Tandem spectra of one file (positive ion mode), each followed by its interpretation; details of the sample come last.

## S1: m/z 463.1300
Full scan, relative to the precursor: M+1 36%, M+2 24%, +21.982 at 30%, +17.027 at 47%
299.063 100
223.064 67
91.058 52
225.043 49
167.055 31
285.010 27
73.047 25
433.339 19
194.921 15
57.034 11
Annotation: Tentative composition C23H22F3N2O3S+. Class: Organooxygen compounds. Retention 51 s.
Fragment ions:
  57.034 = C3H5O+
  91.058 = C4H11S+
  299.063 = C16H9F2N2O2+

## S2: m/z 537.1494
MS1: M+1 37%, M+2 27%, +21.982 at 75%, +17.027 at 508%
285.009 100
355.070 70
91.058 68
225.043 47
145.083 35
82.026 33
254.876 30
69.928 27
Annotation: Reads as siloxane background ion. This scan alone may not settle the call. Retention 48 s.

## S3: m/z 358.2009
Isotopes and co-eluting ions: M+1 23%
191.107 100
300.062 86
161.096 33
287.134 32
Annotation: [M+NH4]+ of C21H24O4; probably Bisphenol A diglycidyl ether, CC(C)(c1ccc(OCC2CO2)cc1)c1ccc(OCC2CO2)cc1 or a near isomer. Retention 52 s.
Fragment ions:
  161.096 = C11H13O+
  191.107 = C12H15O2+
Chance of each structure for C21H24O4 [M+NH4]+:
  Bisphenol A diglycidyl ether, CC(C)(c1ccc(OCC2CO2)cc1)c1ccc(OCC2CO2)cc1: 0.48
  something else: 0.52

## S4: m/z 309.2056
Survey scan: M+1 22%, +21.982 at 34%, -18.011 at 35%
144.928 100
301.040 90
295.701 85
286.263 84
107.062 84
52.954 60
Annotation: Tentative composition C18H29O4+. This scan alone may not settle the call. Some main peaks are unassigned, so the spectrum may be mixed. Retention 50 s.

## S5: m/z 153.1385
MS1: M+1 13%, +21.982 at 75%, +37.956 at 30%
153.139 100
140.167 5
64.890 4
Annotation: Tentative composition C9H17N2+. This scan alone may not settle the call. Retention 52 s.

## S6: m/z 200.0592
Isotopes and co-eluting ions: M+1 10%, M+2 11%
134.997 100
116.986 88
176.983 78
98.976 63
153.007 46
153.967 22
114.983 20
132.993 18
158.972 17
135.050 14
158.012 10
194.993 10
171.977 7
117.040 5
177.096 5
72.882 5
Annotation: Likely calcium adduct ion: CaC8H13N2Na+. Retention 53 s.

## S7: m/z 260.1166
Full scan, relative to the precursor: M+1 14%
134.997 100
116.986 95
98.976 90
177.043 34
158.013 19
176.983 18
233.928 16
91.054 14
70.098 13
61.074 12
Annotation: Likely calcium adduct ion: CaC10H22NO4+. Retention 49 s.

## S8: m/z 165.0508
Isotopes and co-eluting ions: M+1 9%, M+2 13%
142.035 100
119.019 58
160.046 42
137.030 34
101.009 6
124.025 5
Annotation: Likely magnesium adduct ion: MgC6H9N2O2+. Retention 47 s.

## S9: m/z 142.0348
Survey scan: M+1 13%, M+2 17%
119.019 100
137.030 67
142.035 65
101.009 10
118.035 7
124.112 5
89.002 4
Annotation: Likely magnesium adduct ion: MgC4H8NO3+. Retention 49 s.

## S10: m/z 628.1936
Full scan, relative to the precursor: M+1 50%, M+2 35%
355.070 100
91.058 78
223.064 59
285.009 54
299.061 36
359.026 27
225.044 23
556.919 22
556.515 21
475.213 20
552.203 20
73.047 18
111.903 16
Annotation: Reads as siloxane background ion. Retention 49 s.

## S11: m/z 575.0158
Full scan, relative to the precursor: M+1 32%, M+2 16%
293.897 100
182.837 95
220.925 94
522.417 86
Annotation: Reads as inorganic or metal-containing ion. Retention 44 s.

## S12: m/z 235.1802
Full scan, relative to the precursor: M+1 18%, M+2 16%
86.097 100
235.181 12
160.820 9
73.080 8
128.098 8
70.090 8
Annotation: Tentative composition C14H23N2O+. Retention 50 s.
Fragment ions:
  86.097 = C5H12N+
  235.181 = C14H23N2O+ (precursor)

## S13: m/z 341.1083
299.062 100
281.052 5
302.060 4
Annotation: Reads as siloxane background ion. Retention 51 s.

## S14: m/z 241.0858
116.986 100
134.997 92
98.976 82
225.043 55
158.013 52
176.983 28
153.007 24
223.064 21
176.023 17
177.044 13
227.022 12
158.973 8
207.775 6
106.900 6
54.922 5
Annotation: Likely calcium adduct ion: CaC9H17N2O3+. The spectrum may be mixed. Retention 45 s.

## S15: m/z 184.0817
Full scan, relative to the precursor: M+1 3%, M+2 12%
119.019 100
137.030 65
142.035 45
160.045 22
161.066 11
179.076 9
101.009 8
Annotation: Likely magnesium adduct ion: MgC7H14NO3+. Retention 52 s.

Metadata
Organism: Homo sapiens
MS platform: Thermo Scientific Q Exactive Orbitrap
Material: cerebrospinal fluid
Treatment: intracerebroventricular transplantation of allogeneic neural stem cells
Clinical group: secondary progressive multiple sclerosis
Time: 12 months after transplantation
Method: lipidomics positive mode
This injection: time group: FU12
Data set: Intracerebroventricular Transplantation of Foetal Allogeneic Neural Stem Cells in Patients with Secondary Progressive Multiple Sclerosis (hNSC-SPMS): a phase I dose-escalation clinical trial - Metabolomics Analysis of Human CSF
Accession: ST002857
